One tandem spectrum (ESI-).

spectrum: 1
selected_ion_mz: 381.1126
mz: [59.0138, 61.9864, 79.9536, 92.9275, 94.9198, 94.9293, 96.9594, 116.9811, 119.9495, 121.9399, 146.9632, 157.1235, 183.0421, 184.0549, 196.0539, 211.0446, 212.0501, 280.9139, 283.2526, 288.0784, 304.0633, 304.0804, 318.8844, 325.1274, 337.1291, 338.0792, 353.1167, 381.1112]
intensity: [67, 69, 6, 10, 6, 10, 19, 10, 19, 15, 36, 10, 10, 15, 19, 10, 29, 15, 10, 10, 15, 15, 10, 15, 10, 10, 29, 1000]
annotation: ["C2H3O2-", null, null, null, null, null, "HO4S-", null, null, null, "C3HNO4S-•", "C9H17O2-", "C7H7N2O4-", "C9H12O2S-•", "C13H8O2-•", "C10H11O3S-", null, null, null, "C11H16N2O5S-•", "C15H14NO4S- (C2H7NO2 lost)", "C15H14NO6- (C2H7NS lost)", null, null, null, null, "C16H21N2O5S- (CO lost)", "C17H21N2O6S- (precursor)"]
Result: Ion formula probably C17H21N2O6S-. RT = 0.1 min

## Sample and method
Sample origin: Homo sapiens
Mass spectrometer: ABI Sciex 6600 TripleTOF
Genotype: wild type
Material: Cultured cells
Strain: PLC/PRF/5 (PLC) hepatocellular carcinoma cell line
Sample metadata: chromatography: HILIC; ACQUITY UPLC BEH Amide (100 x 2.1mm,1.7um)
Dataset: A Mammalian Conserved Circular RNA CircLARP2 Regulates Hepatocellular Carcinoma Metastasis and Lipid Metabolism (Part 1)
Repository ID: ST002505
